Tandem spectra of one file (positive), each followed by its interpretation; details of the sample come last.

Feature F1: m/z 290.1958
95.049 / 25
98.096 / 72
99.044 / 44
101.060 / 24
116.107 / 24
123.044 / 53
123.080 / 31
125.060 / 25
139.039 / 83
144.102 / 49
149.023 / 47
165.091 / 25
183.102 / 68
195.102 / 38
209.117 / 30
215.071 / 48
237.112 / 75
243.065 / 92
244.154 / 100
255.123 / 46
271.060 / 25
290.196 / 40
Precursor loses C2H6O to 244.154. Best ion formula, uncertain: C14H28NO5+. This scan alone may not settle the call. Confidence 0.75. Retention time: 104 s.

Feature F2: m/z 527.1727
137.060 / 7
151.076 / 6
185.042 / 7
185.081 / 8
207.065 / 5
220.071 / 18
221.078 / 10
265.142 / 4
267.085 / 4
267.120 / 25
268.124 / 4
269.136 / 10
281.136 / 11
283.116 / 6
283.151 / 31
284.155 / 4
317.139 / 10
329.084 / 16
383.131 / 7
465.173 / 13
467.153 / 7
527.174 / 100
Precursor loses C2H4O2 to 467.153. Assigned ions: 465.173 C21H30NaO10+, 329.084 C12H18NaO9+, 283.151 C13H24NaO5+, 267.120 C12H20NaO5+. Best ion formula, uncertain: C22H32NaO13+. Confidence 0.67. Retention time: 105 s.

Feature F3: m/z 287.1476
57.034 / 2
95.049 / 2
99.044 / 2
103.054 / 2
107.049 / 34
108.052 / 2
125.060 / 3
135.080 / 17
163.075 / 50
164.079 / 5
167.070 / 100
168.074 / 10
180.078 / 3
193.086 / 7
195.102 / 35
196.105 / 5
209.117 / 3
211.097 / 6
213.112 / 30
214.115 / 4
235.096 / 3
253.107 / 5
Assigned ions: 213.112 C11H17O4+, 211.097 C11H15O4+, 195.102 C11H15O3+, 193.086 C11H13O3+, 167.070 C9H11O3+, 107.049 C7H7O+. C14H23O6+; most likely C14H22O6 as [M+H]+. No structure assigned. Confidence 0.87. Retention time: 105 s.
Structure candidates for C14H22O6 [M+H]+, most likely first: COc1cc(CCCO)cc(OC)c1OC(CO)CO, p=14%; something else, p=86%

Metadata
Organism: Homo sapiens
Mass spectrometer: Q Exactive
Extract: ethanol-water (9:1)
Method: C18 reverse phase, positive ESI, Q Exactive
Time: day 8
Material: oral cavity swab
Tags: SEED, untargeted metabolomics, fecal
Repository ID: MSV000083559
